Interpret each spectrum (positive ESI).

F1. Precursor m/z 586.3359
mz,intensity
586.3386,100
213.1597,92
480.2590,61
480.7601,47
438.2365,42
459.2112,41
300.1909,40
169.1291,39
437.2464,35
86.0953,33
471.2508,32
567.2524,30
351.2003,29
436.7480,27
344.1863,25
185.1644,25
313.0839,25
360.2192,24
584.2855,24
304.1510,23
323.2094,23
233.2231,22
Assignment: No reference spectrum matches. Formula: undetermined. Small ions: 86.0953 C5H12N+. RT 2.8 min.

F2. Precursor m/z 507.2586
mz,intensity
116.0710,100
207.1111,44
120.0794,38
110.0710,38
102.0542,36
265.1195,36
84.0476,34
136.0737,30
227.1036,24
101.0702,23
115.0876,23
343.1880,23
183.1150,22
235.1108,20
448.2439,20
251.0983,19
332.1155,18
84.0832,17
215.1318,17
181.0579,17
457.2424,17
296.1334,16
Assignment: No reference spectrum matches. Formula: undetermined. Small ions: 116.0710 C5H10NO2+, 115.0876 C5H11N2O+, 102.0542 C4H8NO2+, 101.0702 C4H9N2O+. RT 3.1 min.

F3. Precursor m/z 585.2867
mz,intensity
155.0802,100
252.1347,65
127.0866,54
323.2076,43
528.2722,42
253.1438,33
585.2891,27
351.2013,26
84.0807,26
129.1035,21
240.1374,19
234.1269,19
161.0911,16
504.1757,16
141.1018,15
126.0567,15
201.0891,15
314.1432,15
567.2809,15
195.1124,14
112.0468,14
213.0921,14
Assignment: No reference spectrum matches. Formula: undetermined. Small ions: 161.0911 C6H13N2O3+, 84.0807 C5H10N+. RT 2.7 min.

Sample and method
Organism or sample type: Homo sapiens
Instrument: maXis
Method: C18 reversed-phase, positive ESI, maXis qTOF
Material: sputum
Study: Cross Sectional CF Sputum Samples
